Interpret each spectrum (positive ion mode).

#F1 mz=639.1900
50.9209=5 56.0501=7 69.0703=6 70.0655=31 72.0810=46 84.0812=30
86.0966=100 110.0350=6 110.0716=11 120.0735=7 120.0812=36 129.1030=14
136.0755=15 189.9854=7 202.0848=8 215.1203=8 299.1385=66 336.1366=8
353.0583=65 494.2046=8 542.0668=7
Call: Small ions: 120.0812 C8H10N+, 110.0350 C4H4N3O+, 86.0966 C5H12N+, 84.0812 C5H10N+, 72.0810 C4H10N+, 70.0655 C4H8N+, 69.0703 C5H9+, 56.0501 C3H6N+. No confident formula. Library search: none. Retention 319 s.

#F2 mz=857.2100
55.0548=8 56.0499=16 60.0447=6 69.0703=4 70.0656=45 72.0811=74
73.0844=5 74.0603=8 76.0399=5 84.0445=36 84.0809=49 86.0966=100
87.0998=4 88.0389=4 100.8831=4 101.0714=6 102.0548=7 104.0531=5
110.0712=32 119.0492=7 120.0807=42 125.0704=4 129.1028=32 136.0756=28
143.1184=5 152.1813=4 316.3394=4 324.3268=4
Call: Small ions: 120.0807 C8H10N+, 110.0712 C5H8N3+, 102.0548 C4H8NO2+, 101.0714 C4H9N2O+, 86.0966 C5H12N+, 84.0809 C5H10N+, 84.0445 C4H6NO+, 74.0603 C3H8NO+, 72.0811 C4H10N+, 70.0656 C4H8N+, 60.0447 C2H6NO+, 56.0499 C3H6N+, 55.0548 C4H7+. No confident formula. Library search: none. Retention 324 s.

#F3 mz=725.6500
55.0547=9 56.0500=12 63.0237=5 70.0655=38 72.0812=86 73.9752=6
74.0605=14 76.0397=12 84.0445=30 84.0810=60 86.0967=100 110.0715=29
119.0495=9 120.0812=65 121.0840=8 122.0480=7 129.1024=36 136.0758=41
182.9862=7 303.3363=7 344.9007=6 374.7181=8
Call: Small ions: 136.0758 C8H10NO+, 120.0812 C8H10N+, 86.0967 C5H12N+, 84.0810 C5H10N+, 84.0445 C4H6NO+, 76.0397 C2H6NO2+, 74.0605 C3H8NO+, 72.0812 C4H10N+, 70.0655 C4H8N+, 63.0237 C5H3+, 56.0500 C3H6N+, 55.0547 C4H7+. No confident formula. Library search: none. Retention 349 s.

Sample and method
Organism or sample type: Mus musculus
MS platform: Q Exactive
Sample metadata: method: reverse phase C18, positive ESI, Q Exactive; material: duodenum; extract: methanol-water (1:1)
Project: ABX 3D Mouse Plates 1-16
Accession: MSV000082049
